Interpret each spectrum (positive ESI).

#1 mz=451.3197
Major (>30%) at m/z 268.2631 [C17H34NO+].
Moderate (10-30%) at m/z 269.2665 / 451.3199 [C22H47N2O5S+ (precursor)].
Result: Tentatively CCCCCCCCCCCCCC(=O)NCCC[N+](C)(C)CC(O)CS(=O)(=O)[O-] or a related isomer (C22H46N2O5S, [M+H]+). Eluted at 5.7 min.
Possible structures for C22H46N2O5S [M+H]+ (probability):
- CCCCCCCCCCCCCC(=O)NCCC[N+](C)(C)CC(O)CS(=O)(=O)[O-] (0.67)
- not listed (0.33)

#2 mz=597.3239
Major (>30%) at m/z 597.3237 [C29H50NaO11+ (precursor)].
Moderate (10-30%) at m/z 211.0939 [C9H16NaO4+] / 409.2190 [C20H34NaO7+].
Minor (<10%) at m/z 55.0545 [C4H7+] / 79.0542 / 81.0699 / 83.0855 [C6H11+] / 97.1011 [C7H13+] / 107.0855 [C8H11+] / 125.0960 [C8H13O+] / 183.0992 [C8H16NaO3+] / 189.1121 [C9H17O4+] / 227.1275 [C12H19O4+] / 249.1095 [C12H18NaO4+] / 387.2374 [C20H35O7+] / 410.2220 / 437.2137 [C21H34NaO8+] / 438.2171.
Result: Best ion formula, uncertain: C29H50NaO11+. Eluted at 5.7 min.

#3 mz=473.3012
Major (>30%) at m/z 206.0456 [C5H13NNaO4S+] / 268.2633 [C17H34NO+] / 473.3004 [C22H46N2NaO5S+ (precursor)].
Moderate (10-30%) at m/z 59.0606 [C2H7N2+] / 269.2671 / 335.3026 [C19H40N2NaO+].
Minor (<10%) at m/z 81.0699 [C6H9+] / 83.0855 / 93.0700 [C7H9+] / 95.0856 [C7H11+] / 99.0440 [C5H7O2+] / 107.0854 [C8H11+] / 109.1013 [C8H13+] / 111.0804 / 119.0857 / 125.0962 [C8H13O+] / 163.1117 / 275.1265.
Result: Ion C22H46N2NaO5S+, likely [M+Na]+ of C22H46N2O5S; structure open. Eluted at 5.7 min.
Possible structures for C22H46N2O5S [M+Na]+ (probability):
- CCCCCCCCCCCCCC(=O)NCCC[N+](C)(C)CC(O)CS(=O)(=O)[O-] (0.38)
- not listed (0.62)

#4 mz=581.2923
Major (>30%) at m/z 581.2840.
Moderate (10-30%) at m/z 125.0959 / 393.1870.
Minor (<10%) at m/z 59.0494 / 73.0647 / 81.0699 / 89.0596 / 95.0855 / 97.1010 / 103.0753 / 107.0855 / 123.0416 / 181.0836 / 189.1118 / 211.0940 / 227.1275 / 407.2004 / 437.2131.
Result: Low-mass fragments fit 125.0959 C8H13O+, 107.0855 C8H11+, 103.0753 C5H11O2+, 97.1010 C7H13+, 95.0855 C7H11+, 89.0596 C4H9O2+, 81.0699 C6H9+, 73.0647 C4H9O+, 59.0494 C3H7O+. Possible markers: 89.0596 (polyethylene glycol unit). Tentative formulas, best first: C28H46NaO11+ (95% of fragment height). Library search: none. Eluted at 5.7 min.

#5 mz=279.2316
Major (>30%) at m/z 67.0543 [C5H7+] / 71.0856 [C5H11+] / 81.0698 [C6H9+] / 93.0697 [C7H9+] / 95.0854 [C7H11+] / 99.0804 [C6H11O+] / 109.1012 [C8H13+] / 149.0231 / 279.2287 [C18H31O2+ (precursor)].
Moderate (10-30%) at m/z 57.0701 [C4H9+] / 107.0856 [C8H11+] / 113.0958 [C7H13O+] / 121.1011 [C9H13+] / 123.1166 [C9H15+] / 133.1010 [C10H13+] / 135.1166 [C10H15+] / 147.1165 [C11H15+] / 261.2205 [C18H29O+].
Result: Composition C18H31O2+; not identified further. Class: Fatty Acyls. Eluted at 5.7 min.

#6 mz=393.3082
Major (>30%) at m/z 126.0524 [C4H9NNaO2+] / 290.2451 [C17H33NNaO+] / 335.3028 [C19H40N2NaO+] / 393.3082 [C21H42N2NaO3+ (precursor)].
Moderate (10-30%) at m/z 268.2633 [C17H34NO+].
Minor (<10%) at m/z 57.0702 [C4H9+] / 71.0855 [C5H11+] / 123.0414 [C5H8NaO2+] / 125.0964 / 149.0231 / 150.0266 / 201.1479 [C11H21O3+] / 227.1276 / 269.2667 / 291.2486 / 336.3063 / 352.2104 / 357.2265.
Result: Likely Myristamidopropyl betaine, CCCCCCCCCCCCCC(=O)NCCC[N+](C)(C)CC(=O)[O-] or a close isomer (C21H42N2O3, [M+Na]+). Class: Carboxylic acids and derivatives. Eluted at 5.8 min.
Possible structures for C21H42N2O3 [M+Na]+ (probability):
- Myristamidopropyl betaine, CCCCCCCCCCCCCC(=O)NCCC[N+](C)(C)CC(=O)[O-] (0.71)
- not listed (0.29)

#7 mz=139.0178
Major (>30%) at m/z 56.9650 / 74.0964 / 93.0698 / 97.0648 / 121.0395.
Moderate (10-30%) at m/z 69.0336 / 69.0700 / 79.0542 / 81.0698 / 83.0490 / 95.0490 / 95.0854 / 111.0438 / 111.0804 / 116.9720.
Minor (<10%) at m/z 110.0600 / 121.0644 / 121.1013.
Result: No formula scored well. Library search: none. Eluted at 5.7 min.

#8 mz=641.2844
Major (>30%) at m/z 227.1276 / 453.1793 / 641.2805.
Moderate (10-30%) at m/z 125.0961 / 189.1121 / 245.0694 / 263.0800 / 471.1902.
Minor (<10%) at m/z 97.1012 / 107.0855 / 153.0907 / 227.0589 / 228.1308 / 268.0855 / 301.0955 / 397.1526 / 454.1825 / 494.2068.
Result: Low-mass fragments fit 125.0961 C8H13O+, 97.1012 C7H13+. No formula scored well. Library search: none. Eluted at 5.8 min.

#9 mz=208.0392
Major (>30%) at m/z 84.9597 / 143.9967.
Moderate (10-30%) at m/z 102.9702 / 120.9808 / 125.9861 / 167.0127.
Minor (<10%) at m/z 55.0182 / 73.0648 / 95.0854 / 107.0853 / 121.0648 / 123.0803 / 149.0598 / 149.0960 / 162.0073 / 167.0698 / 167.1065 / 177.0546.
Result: Probably not a sample metabolite as such: calcium adduct ion, CaC7H10N3O2+. This scan alone may not settle the call. Eluted at 5.8 min.

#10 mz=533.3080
Major (>30%) at m/z 533.3110 [C28H46NaO8+ (precursor)].
Moderate (10-30%) at m/z 125.0960 [C8H13O+].
Minor (<10%) at m/z 59.0494 [C3H7O+] / 81.0699 [C6H9+] / 83.0856 [C6H11+] / 95.0854 [C7H11+] / 97.1013 [C7H13+] / 107.0855 [C8H11+] / 109.1011 [C8H13+] / 118.0862 / 119.0854 [C9H11+] / 167.0702 [C9H11O3+] / 189.1126 [C9H17O4+] / 191.1049 [C10H16NaO2+] / 227.1268 [C12H19O4+] / 245.1378 [C12H21O5+] / 277.1771 [C15H26NaO3+] / 515.2949.
Result: Ion C28H46NaO8+, likely [M+Na]+ of C28H46O8; structure open. This scan alone may not settle the call. Eluted at 5.7 min.

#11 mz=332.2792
Major (>30%) at m/z 95.0854 [C7H11+] / 135.1167 [C10H15+] / 153.1272 [C10H17O+] / 191.1792.
Moderate (10-30%) at m/z 57.0701 [C4H9+] / 83.0854 [C6H11+] / 93.0698 [C7H9+] / 97.0647 [C6H9O+] / 107.0854 [C8H11+] / 109.1011 [C8H13+] / 121.1010 [C9H13+] / 149.0595 / 149.1323 [C11H17+].
Minor (<10%) at m/z 59.0494 [C3H7O+] / 69.0699 [C5H9+] / 107.0703 [C4H11O3+] / 125.0960 [C8H13O+] / 209.1898.
Result: Ion C18H38NO4+, likely [M+NH4]+ of C18H34O4; structure open. Eluted at 5.7 min.
Possible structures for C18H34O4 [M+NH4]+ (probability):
- CC(C)CC(C)(C#CC(C)(CC(C)C)OCCO)OCCO (0.15)
- not listed (0.85)

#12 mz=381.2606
Major (>30%) at m/z 381.2607 [C20H38NaO5+ (precursor)].
Moderate (10-30%) at m/z 171.0626 [C6H12NaO4+].
Minor (<10%) at m/z 59.0494 / 107.0855 / 172.0659 / 173.0783 [C6H14NaO4+].
Result: Best ion formula, uncertain: C20H38NaO5+. Eluted at 5.8 min.

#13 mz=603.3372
Major (>30%) at m/z 97.1011 [C7H13+] / 125.0960 [C8H13O+] / 189.1120 [C9H17O4+] / 227.1275 [C12H19O4+] / 397.2216 [C21H33O7+] / 415.2322 [C21H35O8+].
Moderate (10-30%) at m/z 83.0854 [C6H11+] / 107.0854 [C8H11+] / 153.0908 [C9H13O2+] / 171.1013 [C9H15O3+] / 245.1380 [C12H21O5+] / 379.2111 [C21H31O6+] / 567.3159 [C30H47O10+] / 585.3265 [C30H49O11+].
Minor (<10%) at m/z 55.0545 [C4H7+] / 67.0543 [C5H7+] / 228.1310 / 549.3060 [C30H45O9+].
Result: Best ion formula, uncertain: C30H51O12+. Eluted at 5.8 min.

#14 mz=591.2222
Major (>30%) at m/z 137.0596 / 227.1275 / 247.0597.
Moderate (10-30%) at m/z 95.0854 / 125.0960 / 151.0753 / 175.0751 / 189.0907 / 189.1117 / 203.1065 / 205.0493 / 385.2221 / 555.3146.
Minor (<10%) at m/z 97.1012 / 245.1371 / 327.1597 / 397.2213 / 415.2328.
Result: Tentative formulas, best first: C33H35O10+ (90% of fragment height). Under C33H35O10+: main product ions: 327.1597 C20H23O4+, 247.0597 C13H11O5+, 227.1275 C12H19O4+, 205.0493 C11H9O4+, 203.1065 C13H15O2+, 189.1117 C9H17O4+, 189.0907 C12H13O2+, 175.0751 C11H11O2+, 151.0753 C9H11O2+, 137.0596 C8H9O2+, 125.0960 C8H13O+, 97.1012 C7H13+, 95.0854 C7H11+. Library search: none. Eluted at 5.8 min.

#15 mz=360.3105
Major (>30%) at m/z 81.0698 [C6H9+] / 93.0698 [C7H9+] / 95.0855 [C7H11+] / 107.0850 [C8H11+] / 109.1012 [C8H13+] / 115.0865 / 121.1015 [C9H13+] / 125.0960 [C8H13O+] / 135.1168 [C10H15+] / 153.1269 [C10H17O+] / 163.0751 / 189.1113 [C9H17O4+] / 191.1795 [C14H23+] / 226.2165 [C14H28NO+].
Moderate (10-30%) at m/z 83.0855 [C6H11+] / 97.0649 [C6H9O+] / 133.1007 [C10H13+] / 137.0960 [C9H13O+].
Result: Best ion formula, uncertain: C20H42NO4+. Eluted at 5.7 min.

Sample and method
Source given for the study: built environment
MS platform: Q Exactive
Extract: 50% ethanol
Material: metal surface swab
Method: C18 positive ESI Q Exactive Plus
Setting: office building
Surface location: WomensRestroom_DoorHandle
Study: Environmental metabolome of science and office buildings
